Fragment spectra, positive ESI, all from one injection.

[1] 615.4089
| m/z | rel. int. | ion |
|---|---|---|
| 159.078 | 21 | C6H11N2O3+ |
| 171.117 | 16 | C13H15+ |
| 185.163 | 73 |  |
| 213.161 | 100 | C11H21N2O2+ |
| 214.165 | 18 |  |
| 215.139 | 33 | C10H19N2O3+ |
| 233.149 | 35 | C10H21N2O4+ |
| 272.160 | 43 |  |
| 290.172 | 26 | C12H24N3O5+ |
| 385.241 | 27 | C13H33N6O7+ |
ID: C29H55N6O8+; most likely C29H54N6O8 as [M+H]+. No structure assigned. Likely class: Carboxylic acids and derivatives. This scan alone may not settle the call. Confidence 0.90. tR 3.5 min.

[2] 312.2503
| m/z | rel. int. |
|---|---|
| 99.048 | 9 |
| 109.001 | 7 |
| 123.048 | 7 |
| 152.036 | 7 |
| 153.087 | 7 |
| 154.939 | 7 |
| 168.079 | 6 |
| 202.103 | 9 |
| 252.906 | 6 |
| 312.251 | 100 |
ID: Composition C16H35NNaO3+; not identified further. Another ion of the same compound would help confirm this. tR 4.3 min.

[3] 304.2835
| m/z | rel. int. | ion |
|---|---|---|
| 102.097 | 17 |  |
| 132.103 | 6 | C6H14NO2+ (loss of C11H24O) |
| 198.226 | 6 |  |
| 241.216 | 5 | C15H29O2+ (loss of C2H9NO) |
| 242.249 | 100 | C15H32NO+ (loss of C2H6O2) |
| 243.251 | 35 |  |
| 245.114 | 5 |  |
| 266.113 | 4 |  |
| 286.269 | 4 |  |
| 304.286 | 41 | C17H38NO3+ (precursor) |
ID: Tentative composition C17H38NO3+. Confidence 0.81. tR 4.7 min.

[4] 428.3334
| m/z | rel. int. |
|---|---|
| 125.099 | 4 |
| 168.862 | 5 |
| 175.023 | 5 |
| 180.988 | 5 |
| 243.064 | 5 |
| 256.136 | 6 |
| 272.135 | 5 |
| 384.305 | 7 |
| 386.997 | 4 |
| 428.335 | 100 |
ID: Composition C22H47NNaO5+; not identified further. Another ion of the same compound would help confirm this. tR 5.1 min.

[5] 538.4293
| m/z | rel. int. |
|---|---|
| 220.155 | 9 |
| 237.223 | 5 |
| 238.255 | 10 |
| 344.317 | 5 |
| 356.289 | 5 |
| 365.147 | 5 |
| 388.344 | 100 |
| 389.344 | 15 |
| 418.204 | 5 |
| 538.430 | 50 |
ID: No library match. Tentative formulas, best first: C28H60NO8+ 0.22. tR 5.1 min.

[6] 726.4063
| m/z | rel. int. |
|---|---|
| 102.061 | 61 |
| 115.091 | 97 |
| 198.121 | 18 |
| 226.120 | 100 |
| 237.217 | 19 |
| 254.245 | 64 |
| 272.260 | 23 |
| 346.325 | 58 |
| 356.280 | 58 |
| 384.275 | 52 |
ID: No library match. No formula scored well. tR 5.5 min.

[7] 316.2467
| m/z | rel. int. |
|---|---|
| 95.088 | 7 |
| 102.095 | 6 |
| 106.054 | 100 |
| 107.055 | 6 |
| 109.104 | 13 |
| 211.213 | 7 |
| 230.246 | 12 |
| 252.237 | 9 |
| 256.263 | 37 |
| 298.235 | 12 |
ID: Composition C17H34NO4+; not identified further. Much of the strong signal is not assigned to this ion. tR 6.0 min.

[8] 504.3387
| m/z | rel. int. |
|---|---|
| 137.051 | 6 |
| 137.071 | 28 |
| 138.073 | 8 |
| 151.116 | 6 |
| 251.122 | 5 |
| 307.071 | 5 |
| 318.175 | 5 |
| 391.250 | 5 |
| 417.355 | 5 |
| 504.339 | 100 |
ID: Tentative composition C26H47N3NaO5+. Another ion of the same compound would help confirm this. tR 6.4 min.

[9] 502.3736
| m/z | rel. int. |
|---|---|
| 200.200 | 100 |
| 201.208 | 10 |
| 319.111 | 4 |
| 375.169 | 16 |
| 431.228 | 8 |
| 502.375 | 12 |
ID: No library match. Tentative formulas, best first: C27H52NO7+ 0.20. tR 6.8 min.

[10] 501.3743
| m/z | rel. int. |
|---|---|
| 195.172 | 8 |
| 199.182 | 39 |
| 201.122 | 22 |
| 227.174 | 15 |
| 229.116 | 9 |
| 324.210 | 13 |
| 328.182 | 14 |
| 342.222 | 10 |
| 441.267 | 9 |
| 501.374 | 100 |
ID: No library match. No formula scored well. tR 7.4 min.

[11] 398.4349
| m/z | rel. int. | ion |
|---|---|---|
| 176.986 | 1 |  |
| 191.007 | 1 |  |
| 212.237 | 4 | C14H30N+ (loss of C12H26O) |
| 213.247 | 1 |  |
| 228.234 | 1 | C14H30NO+ (loss of C12H26) |
| 230.247 | 10 | C14H32NO+ (loss of C12H24) |
| 231.247 | 3 |  |
| 380.427 | 1 | C26H54N+ (loss of H2O) |
| 381.424 | 1 |  |
| 398.434 | 100 | C26H56NO+ (precursor) |
ID: Tentative composition C26H56NO+. Confidence 0.83. tR 7.7 min.
Possible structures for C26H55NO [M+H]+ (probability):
0.21 2-(didodecylamino)ethanol, CCCCCCCCCCCCN(CCO)CCCCCCCCCCCC
0.03 N-dodecyl-N-ethyldodecan-1-amine oxide, CCCCCCCCCCCC[N+]([O-])(CC)CCCCCCCCCCCC
0.76 not listed

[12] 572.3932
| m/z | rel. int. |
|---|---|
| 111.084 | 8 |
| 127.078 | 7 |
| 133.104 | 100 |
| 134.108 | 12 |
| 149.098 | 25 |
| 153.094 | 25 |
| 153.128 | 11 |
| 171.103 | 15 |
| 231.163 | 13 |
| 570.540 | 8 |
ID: Tentative composition C34H54NO6+. This scan alone may not settle the call. Much of the strong signal is not assigned to this ion. tR 8.1 min.

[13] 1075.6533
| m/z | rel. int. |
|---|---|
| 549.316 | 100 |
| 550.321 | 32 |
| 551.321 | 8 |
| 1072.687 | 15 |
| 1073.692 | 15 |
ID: Tentative composition C64H92NaO12+. Another ion of the same compound would help confirm this. Much of the strong signal is not assigned to this ion. tR 8.1 min.

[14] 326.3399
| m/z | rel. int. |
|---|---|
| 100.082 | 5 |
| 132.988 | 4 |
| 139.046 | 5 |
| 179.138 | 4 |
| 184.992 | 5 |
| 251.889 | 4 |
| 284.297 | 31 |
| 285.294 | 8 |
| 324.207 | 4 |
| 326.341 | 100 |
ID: Tentative composition C21H44NO+. This scan alone may not settle the call. tR 8.4 min.

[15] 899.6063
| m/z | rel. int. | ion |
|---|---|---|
| 195.005 | 14 |  |
| 219.174 | 100 | C15H23O+ |
| 220.179 | 14 |  |
| 259.168 | 17 | C17H23O2+ |
| 731.464 | 4 |  |
| 897.570 | 6 |  |
| 899.610 | 47 | C56H83O9+ (precursor) |
ID: Tentative composition C56H83O9+. Another ion of the same compound would help confirm this. Confidence 0.64. tR 8.7 min.

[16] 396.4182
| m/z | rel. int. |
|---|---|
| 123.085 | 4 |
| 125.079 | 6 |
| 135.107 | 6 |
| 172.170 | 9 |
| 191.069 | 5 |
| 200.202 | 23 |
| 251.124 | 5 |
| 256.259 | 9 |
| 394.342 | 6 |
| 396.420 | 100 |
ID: Tentative composition C26H54NO+. This scan alone may not settle the call. tR 9.4 min.

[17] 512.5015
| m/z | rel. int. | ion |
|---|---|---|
| 102.094 | 15 |  |
| 163.072 | 9 |  |
| 175.039 | 9 |  |
| 256.262 | 100 | C16H34NO+ |
| 257.270 | 13 |  |
| 274.276 | 22 | C16H36NO2+ |
| 283.263 | 36 | C18H35O2+ |
| 284.269 | 18 |  |
| 365.197 | 8 |  |
| 512.509 | 23 | C32H66NO3+ (precursor) |
ID: Tentative composition C32H66NO3+. Confidence 0.82. tR 11.4 min.

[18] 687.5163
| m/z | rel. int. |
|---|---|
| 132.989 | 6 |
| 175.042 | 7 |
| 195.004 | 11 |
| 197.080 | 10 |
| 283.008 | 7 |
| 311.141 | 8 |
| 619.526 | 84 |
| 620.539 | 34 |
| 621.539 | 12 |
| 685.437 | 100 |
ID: Reads as inorganic or metal-containing ion. This scan alone may not settle the call. Confidence 0.78. tR 12.0 min.

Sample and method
Organism: Bacillus subtilis
MS platform: maXis
Study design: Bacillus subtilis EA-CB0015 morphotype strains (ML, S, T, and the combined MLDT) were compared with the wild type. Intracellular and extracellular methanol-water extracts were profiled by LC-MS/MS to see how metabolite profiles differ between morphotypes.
Strain: EA-CB0015
Genotype: morphotype ML
Data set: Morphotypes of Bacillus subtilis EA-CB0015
